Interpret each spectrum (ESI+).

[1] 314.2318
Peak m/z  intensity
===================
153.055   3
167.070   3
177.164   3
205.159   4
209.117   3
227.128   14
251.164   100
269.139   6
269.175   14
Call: Tentative composition C17H32NO4+. (p = 0.73). RT = 311 s.
Fragment ions: 205.159: C14H21O+ | 227.128: C12H19O4+ (C5H13N lost) | 251.164: C15H23O3+ (C2H9NO lost) | 269.175: C15H25O4+ (C2H7N lost)

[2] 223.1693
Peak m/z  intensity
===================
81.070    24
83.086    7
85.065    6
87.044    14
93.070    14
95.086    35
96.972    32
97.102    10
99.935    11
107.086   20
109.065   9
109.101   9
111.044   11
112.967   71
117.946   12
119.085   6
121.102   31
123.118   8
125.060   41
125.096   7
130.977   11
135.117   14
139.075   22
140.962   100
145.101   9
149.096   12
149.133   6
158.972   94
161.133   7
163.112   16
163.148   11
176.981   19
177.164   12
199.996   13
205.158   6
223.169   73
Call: The ion is C14H23O2+. Much of the strong signal is not assigned to this ion. RT = 315 s

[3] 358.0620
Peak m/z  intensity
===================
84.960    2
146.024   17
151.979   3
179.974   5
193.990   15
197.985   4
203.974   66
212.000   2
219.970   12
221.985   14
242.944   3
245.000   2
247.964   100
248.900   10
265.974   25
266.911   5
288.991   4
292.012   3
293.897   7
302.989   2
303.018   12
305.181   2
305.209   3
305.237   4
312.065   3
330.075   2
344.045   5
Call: Likely inorganic or metal-containing ion. (p = 0.80). RT = 325 s

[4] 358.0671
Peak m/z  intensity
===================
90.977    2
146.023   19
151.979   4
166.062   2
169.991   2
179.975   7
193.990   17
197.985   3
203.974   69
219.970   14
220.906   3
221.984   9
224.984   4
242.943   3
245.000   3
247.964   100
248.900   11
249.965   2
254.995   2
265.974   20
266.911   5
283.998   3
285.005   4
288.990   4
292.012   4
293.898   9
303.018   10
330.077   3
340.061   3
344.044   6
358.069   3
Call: Likely inorganic or metal-containing ion. (p = 0.80). RT = 327 s

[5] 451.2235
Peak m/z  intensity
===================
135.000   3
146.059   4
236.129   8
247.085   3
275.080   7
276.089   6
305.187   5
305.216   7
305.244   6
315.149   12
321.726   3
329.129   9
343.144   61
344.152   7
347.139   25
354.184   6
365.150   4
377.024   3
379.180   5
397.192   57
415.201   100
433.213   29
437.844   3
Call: Tentative composition C26H31N2O5+. (p = 0.80). RT = 330 s.
Fragment ions: 236.129: C13H18NO3+ | 305.187: C17H25N2O3+ | 315.149: C21H19N2O+ | 344.152: C19H22NO5+ | 347.139: C21H19N2O3+ | 365.150: C21H21N2O4+ (C5H10O lost) | 379.180: C26H23N2O+ (H8O4 lost) | 397.192: C26H25N2O2+ (3 H2O lost) | 415.201: C26H27N2O3+ (2 H2O lost) | 433.213: C26H29N2O4+ (H2O lost)

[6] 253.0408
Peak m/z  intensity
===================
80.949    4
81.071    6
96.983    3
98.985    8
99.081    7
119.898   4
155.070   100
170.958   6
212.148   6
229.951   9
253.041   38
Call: The ion is C12H10N2NaOS+. This ion alone may not settle the call. RT = 342 s

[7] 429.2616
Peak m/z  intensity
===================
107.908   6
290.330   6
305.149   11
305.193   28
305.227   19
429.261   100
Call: Tentative composition C24H38NaO5+. This ion alone may not settle the call. RT = 343 s

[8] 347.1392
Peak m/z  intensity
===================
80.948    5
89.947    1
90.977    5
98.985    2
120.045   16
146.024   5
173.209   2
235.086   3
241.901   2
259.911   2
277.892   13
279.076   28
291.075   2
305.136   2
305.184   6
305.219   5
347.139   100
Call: Tentative composition C21H19N2O3+. (p = 0.58). RT = 344 s.
Fragment ions: 120.045: C7H6NO+ | 235.086: C15H11N2O+ | 279.076: C16H11N2O3+ (C5H8 lost) | 347.139: C21H19N2O3+ precursor

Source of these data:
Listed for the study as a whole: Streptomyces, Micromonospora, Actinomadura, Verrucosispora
MS platform: Q Exactive
Preparation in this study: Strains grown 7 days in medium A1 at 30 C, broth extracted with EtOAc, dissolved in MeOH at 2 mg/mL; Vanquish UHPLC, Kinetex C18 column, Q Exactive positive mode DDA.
Time: 7 days
Medium: medium A1
Method: Q Exactive, C18, positive mode
Material: bacterial culture crude extract
Extract: ethyl acetate
Strain: PTE-072
Title: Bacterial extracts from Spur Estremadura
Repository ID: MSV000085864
